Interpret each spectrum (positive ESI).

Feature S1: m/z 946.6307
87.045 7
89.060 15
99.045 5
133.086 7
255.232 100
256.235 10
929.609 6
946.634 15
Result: Low-mass fragments fit 89.060 C4H9O2+, 87.045 C4H7O2+. Commonly read as 89.060 (polyethylene glycol unit), though other structures fit. Retention 212 s.

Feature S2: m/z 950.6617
89.060 20 C4H9O2+
133.086 11 C6H13O3+
255.232 100 C16H31O2+
256.235 12
950.664 16 C46H96NO18+ precursor
Result: Likely CCCCCCCCCCCCCC(=O)OCCOCCOCCOCCOCCOCCOCCOCCOCCOCCOCCOCCOCCOCCOCCOCCO or a close isomer (C46H92O18, [M+NH4]+). Class: Fatty Acyls. Retention 216 s.
Ranked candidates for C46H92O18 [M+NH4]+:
- CCCCCCCCCCCCCC(=O)OCCOCCOCCOCCOCCOCCOCCOCCOCCOCCOCCOCCOCCOCCOCCOCCO 74%
- not listed 26%

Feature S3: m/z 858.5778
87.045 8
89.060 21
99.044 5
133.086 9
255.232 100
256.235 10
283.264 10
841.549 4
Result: Low-mass fragments fit 89.060 C4H9O2+, 87.045 C4H7O2+. Commonly read as 89.060 (polyethylene glycol unit), though other structures fit. Retention 219 s.

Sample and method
Source: Homo sapiens
MS platform: Q-Exactive
Preparation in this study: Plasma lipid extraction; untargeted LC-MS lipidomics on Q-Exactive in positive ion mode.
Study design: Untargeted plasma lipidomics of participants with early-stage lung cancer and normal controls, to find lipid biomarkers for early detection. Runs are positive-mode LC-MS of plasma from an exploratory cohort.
Material: plasma
Clinical group: early-stage lung cancer
Method: positive mode LC-MS, Q-Exactive
Dataset: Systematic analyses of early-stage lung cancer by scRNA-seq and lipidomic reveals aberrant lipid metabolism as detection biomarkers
